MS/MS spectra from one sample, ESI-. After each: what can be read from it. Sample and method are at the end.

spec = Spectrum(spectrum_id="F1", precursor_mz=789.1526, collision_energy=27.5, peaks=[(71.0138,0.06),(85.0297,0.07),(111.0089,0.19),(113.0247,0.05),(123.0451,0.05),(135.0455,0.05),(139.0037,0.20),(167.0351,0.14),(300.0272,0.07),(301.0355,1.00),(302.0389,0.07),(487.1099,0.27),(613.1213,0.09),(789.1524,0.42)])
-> Ion formula probably C35H33O21-. Confidence 0.83.
Peak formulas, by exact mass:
m/z 789.1524 C35H33O21- precursor
m/z 613.1213 C29H25O15-
m/z 487.1099 C20H23O14-
m/z 301.0355 C15H9O7-
m/z 167.0351 C8H7O4-
m/z 135.0455 C8H7O2-
m/z 123.0451 C7H7O2-
m/z 113.0247 C5H5O3-
m/z 111.0089 C5H3O3-
m/z 85.0297 C4H5O2-
m/z 71.0138 C3H3O2-

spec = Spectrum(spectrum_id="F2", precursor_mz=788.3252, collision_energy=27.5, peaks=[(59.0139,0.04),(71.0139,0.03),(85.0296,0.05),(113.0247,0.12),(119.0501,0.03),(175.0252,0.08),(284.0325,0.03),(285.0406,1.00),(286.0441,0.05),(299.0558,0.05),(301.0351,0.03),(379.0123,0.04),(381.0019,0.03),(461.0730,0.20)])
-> Small ions: 113.0247 C5H5O3-, 85.0296 C4H5O2-.

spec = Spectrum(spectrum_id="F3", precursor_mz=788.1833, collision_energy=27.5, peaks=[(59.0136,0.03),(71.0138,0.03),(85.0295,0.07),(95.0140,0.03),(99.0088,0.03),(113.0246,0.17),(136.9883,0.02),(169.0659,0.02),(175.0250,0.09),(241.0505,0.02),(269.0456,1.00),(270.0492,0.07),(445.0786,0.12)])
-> Small ions: 113.0246 C5H5O3-, 85.0295 C4H5O2-.

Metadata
Study organism: Scutellaria barbata
MS platform: Q Exactive
Study: Reference metabolome of Scutellaria barbata, several tissues, redundant spectra removed
